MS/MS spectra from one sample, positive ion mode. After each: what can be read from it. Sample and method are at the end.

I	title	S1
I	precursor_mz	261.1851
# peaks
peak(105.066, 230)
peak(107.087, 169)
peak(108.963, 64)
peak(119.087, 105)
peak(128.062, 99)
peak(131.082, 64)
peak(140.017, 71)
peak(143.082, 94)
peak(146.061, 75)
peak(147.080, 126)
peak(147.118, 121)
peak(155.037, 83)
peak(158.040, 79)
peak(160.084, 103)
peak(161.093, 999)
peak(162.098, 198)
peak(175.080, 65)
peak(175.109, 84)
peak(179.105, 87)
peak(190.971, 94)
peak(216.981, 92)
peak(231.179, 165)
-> Best ion formula, uncertain: C17H25O2+. This scan alone may not settle the call. Some main peaks are unassigned, so the spectrum may be mixed. Retention 0.7 min.

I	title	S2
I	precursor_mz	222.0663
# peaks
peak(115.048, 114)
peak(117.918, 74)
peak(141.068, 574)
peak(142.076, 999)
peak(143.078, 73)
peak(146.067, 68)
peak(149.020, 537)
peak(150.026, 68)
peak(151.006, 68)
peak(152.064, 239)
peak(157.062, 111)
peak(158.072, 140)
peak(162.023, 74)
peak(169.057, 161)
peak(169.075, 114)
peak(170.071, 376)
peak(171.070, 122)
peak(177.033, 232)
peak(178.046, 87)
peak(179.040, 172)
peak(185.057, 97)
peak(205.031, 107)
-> Best ion formula, uncertain: C12H13ClNO+. Retention 2.0 min.

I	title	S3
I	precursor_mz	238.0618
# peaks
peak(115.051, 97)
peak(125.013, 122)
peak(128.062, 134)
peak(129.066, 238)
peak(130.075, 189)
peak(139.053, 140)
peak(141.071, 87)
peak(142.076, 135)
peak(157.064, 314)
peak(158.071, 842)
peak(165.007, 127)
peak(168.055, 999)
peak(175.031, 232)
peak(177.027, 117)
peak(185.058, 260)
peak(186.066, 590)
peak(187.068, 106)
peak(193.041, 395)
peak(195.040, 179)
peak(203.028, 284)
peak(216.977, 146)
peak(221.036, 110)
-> Best ion formula, uncertain: C12H13ClNO2+. This spectrum alone may not be enough to confirm it. Confidence 0.68. Retention 1.0 min.
Peak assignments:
221.036 C12H10ClO2+ (NH3 lost)
193.041 C11H10ClO+ (CH3NO lost)
185.058 C9H12ClNO+•
168.055 C12H8O+•
158.071 C11H10O+•
157.064 C11H9O+ (CH4ClNO lost)
142.076 C11H10+•
139.053 C11H7+ (CH6ClNO2 lost)
128.062 C10H8+•
Structure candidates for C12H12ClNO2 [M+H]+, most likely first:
4-amino-4-(2-chlorophenyl)cyclohexane-1,3-dione, NC1(c2ccccc2Cl)CCC(=O)CC1=O: 16%
3-amino-3-(2-chlorophenyl)cyclohexane-1,2-dione, NC1(c2ccccc2Cl)CCCC(=O)C1=O (in silico): 3%
something else: 81%

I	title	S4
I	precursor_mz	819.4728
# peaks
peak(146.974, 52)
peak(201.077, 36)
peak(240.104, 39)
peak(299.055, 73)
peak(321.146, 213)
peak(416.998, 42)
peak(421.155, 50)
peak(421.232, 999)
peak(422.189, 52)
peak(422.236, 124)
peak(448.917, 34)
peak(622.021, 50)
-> Best ion formula, uncertain: C36H78NaO14P2+. Confidence 0.74. Retention 2.2 min.
Peak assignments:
321.146 C21H21O3+

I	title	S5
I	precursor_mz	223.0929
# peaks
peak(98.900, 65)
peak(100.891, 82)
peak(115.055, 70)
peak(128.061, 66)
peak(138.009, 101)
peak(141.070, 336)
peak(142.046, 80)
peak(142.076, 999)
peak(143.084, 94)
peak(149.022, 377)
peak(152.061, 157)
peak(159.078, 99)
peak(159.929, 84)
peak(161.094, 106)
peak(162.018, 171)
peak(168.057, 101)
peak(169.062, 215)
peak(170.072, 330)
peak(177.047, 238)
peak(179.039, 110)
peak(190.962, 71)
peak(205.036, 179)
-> Mass differences fit 3 H2O to 169.062. No confident formula. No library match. Retention 1.7 min.

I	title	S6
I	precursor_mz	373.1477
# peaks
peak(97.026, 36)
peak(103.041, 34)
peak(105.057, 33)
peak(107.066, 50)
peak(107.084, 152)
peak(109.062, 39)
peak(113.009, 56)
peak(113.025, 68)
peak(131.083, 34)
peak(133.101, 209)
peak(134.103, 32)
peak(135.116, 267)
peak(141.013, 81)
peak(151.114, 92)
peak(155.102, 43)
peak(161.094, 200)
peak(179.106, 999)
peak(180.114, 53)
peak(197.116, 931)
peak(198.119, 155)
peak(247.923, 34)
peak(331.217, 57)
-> Likely formula C17H24O9 ([M+H]+, ion C17H25O9+). This scan alone may not settle the call. Confidence 0.92. Retention 2.8 min.
Peak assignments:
197.116 C11H17O3+
179.106 C11H15O2+
161.094 C11H13O+
135.116 C10H15+
133.101 C10H13+
107.084 C8H11+
Structure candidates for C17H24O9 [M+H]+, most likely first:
CC1(C)CC(OC2OC(C(=O)O)C(O)C(O)C2O)CC2(C)OC(=O)C=C12 (in silico): 16%
something else: 84%

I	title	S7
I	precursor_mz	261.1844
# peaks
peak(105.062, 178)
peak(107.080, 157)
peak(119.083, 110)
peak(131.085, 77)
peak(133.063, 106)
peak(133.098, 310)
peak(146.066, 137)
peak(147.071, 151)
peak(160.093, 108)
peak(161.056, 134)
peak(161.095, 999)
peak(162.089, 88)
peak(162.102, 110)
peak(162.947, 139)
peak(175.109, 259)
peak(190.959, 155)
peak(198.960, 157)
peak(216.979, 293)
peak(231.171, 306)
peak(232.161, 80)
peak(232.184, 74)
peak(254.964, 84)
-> Best ion formula, uncertain: C17H25O2+. Some main peaks are unassigned, so the spectrum may be mixed. Retention 0.1 min.

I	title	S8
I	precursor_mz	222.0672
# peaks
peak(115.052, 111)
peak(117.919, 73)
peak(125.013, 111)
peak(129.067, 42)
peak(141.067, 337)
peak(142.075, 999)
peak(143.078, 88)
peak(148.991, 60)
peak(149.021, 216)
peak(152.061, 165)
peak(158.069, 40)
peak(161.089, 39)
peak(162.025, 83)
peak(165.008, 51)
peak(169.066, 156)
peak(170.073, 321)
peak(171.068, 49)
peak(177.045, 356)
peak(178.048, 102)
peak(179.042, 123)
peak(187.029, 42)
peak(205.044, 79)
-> The ion is C12H13ClNO+. This scan alone may not settle the call. Some main peaks are unassigned, so the spectrum may be mixed. Retention 2.1 min.

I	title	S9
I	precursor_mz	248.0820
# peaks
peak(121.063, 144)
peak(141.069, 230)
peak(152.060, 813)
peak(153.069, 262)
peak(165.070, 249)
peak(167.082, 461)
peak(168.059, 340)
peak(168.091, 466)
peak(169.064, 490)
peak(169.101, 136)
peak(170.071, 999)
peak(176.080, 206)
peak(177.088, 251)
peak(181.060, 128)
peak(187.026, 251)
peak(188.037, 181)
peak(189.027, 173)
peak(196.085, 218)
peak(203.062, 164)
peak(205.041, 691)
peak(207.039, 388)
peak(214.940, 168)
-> Fragments with one fitting formula: 169.101 C13H13+, 141.069 C11H9+. No confident formula. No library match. Retention 2.6 min.

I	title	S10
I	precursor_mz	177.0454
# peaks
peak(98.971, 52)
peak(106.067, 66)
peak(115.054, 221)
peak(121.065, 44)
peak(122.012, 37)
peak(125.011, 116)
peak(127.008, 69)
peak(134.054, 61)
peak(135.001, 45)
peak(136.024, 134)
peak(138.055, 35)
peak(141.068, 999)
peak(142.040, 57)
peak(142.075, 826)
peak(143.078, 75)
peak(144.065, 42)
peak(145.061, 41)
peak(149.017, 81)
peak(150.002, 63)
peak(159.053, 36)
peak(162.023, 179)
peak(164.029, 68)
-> The ion is C11H10Cl+. Possibly formed in the source. Retention 3.0 min.

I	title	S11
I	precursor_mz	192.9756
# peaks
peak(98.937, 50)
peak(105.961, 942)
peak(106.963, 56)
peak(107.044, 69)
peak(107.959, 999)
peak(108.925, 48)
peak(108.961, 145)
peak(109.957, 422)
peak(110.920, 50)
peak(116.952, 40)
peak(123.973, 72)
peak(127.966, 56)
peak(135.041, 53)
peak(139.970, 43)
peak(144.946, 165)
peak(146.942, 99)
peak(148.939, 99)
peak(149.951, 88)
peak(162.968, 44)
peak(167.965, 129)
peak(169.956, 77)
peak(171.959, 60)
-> Likely inorganic or metal-containing ion. Confidence 0.80. Retention 1.7 min.

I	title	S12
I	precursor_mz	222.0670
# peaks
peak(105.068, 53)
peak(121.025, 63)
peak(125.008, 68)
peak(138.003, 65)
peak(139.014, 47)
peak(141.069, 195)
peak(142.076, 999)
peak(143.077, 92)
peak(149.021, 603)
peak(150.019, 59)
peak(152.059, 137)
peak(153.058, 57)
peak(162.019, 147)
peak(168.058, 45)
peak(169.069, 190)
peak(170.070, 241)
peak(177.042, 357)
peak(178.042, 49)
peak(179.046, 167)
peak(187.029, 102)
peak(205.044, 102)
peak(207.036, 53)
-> The ion is C12H13ClNO+. This scan alone may not settle the call. Some main peaks are unassigned, so the spectrum may be mixed. Retention 0.1 min.

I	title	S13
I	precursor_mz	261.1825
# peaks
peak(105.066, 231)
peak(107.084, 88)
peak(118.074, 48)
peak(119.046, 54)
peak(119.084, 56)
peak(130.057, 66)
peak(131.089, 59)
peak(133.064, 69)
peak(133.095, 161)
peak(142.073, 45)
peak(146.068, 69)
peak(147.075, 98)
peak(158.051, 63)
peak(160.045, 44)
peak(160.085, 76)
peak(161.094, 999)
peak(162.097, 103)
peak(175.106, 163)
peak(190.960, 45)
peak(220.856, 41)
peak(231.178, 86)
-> Best ion formula, uncertain: C17H25O2+. This scan alone may not settle the call. Some main peaks are unassigned, so the spectrum may be mixed. Retention 2.3 min.

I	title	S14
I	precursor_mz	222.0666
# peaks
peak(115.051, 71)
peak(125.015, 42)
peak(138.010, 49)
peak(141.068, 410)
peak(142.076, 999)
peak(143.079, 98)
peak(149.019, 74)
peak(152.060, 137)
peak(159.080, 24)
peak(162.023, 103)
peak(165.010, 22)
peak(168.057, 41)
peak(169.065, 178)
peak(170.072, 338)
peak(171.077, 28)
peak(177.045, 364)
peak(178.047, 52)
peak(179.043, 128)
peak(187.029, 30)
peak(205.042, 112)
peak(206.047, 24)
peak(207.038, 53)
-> [M+H]+ of C12H12ClNO; a weak lead is Dehydronorketamine, NC1(c2ccccc2Cl)CCC=CC1=O or something close to it. Likely class: Benzene and substituted derivatives. Confidence 0.52. Retention 2.3 min.
Peak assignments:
177.045 C11H10Cl+ (CH3NO lost)
169.065 C9H12ClN+•
168.057 C9H11ClN+ (C3H2O lost)
152.060 C12H8+•
142.076 C11H10+•
141.068 C11H9+ (CH4ClNO lost)
138.010 C7H5ClN+ (C5H8O lost)
125.015 C7H6Cl+ (C5H7NO lost)
Structure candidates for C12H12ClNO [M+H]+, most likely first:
Dehydronorketamine, NC1(c2ccccc2Cl)CCC=CC1=O: 44%
something else: 56%

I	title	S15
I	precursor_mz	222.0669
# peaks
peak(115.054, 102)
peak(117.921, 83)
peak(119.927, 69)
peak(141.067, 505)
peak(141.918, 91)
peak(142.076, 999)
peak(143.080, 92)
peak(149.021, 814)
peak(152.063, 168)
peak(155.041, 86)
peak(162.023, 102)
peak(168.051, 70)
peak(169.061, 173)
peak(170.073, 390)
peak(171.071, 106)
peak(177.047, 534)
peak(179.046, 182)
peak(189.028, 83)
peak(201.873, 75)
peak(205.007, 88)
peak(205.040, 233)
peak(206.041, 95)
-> The ion is C12H13ClNO+. This scan alone may not settle the call. Some main peaks are unassigned, so the spectrum may be mixed. Retention 0.6 min.

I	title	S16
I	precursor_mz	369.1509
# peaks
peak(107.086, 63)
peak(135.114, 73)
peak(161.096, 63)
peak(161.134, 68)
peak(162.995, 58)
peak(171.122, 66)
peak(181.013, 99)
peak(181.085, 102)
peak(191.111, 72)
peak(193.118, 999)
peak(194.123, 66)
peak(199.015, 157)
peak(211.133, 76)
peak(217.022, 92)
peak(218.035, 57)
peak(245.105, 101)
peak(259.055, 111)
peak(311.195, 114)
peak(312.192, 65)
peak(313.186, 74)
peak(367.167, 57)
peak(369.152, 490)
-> Best ion formula, uncertain: C16H26NaO8+. Confidence 0.89. Retention 3.4 min.
Peak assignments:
369.152 C16H26NaO8+ precursor
193.118 C10H18NaO2+
181.085 C10H13O3+
181.013 C8H5O5+
107.086 C8H11+

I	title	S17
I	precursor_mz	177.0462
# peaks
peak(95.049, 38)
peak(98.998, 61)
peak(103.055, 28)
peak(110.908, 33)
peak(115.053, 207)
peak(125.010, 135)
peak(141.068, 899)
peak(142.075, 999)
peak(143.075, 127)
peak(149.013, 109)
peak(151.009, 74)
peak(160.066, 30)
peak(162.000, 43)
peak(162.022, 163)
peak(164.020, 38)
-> The ion is C11H10Cl+. Possibly formed in the source. Some main peaks are unassigned, so the spectrum may be mixed. Retention 2.4 min.

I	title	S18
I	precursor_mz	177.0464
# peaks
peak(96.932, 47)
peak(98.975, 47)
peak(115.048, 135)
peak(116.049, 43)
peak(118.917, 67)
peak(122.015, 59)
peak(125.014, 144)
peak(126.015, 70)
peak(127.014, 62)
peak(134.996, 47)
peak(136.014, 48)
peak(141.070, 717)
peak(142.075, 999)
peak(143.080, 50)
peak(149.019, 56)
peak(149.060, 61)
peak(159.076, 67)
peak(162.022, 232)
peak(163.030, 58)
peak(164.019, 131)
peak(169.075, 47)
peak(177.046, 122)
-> The ion is C11H10Cl+. Possibly formed in the source. Some main peaks are unassigned, so the spectrum may be mixed. Retention 3.0 min.

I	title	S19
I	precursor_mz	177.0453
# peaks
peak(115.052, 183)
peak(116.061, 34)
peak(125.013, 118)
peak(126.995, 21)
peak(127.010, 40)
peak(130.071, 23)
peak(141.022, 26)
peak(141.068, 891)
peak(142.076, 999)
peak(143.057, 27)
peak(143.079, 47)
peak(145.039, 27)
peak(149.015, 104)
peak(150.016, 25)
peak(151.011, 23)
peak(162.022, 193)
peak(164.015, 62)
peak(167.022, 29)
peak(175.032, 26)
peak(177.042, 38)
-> Best ion formula, uncertain: C10H10OP+. Possibly formed in the source. Some main peaks are unassigned, so the spectrum may be mixed. Retention 3.2 min.

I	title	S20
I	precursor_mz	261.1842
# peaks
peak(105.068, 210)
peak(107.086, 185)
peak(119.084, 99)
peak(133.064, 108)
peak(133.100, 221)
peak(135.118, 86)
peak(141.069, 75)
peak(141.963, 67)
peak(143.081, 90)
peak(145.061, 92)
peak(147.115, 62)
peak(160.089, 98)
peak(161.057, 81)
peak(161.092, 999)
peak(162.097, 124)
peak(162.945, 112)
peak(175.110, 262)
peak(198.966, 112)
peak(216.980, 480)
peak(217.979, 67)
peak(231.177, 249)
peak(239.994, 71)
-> Best ion formula, uncertain: C17H25O2+. Some main peaks are unassigned, so the spectrum may be mixed. Retention 1.8 min.

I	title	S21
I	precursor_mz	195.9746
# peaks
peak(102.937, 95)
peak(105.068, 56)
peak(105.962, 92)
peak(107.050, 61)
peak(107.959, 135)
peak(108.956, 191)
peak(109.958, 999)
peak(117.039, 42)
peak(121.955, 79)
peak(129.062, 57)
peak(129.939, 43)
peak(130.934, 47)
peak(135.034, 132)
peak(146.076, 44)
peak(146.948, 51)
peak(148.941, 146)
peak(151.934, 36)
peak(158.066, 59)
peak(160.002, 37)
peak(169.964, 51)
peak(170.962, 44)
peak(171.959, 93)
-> Likely inorganic or metal-containing ion. Confidence 0.80. Retention 1.2 min.

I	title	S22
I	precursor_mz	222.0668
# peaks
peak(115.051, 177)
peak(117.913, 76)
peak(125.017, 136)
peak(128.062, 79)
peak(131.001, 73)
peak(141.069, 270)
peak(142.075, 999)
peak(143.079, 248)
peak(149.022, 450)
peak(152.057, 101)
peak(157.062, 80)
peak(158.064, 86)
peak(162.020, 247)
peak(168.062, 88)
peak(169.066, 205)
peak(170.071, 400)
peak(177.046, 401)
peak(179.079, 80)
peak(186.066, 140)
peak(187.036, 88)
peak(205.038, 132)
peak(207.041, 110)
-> The ion is C12H13ClNO+. This scan alone may not settle the call. Some main peaks are unassigned, so the spectrum may be mixed. Retention 2.0 min.

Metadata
Source given for the study: animalia
MS platform: maXis
Preparation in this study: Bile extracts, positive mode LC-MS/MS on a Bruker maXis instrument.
Material: bile
Method: positive mode LC-MS/MS, maXis
Study: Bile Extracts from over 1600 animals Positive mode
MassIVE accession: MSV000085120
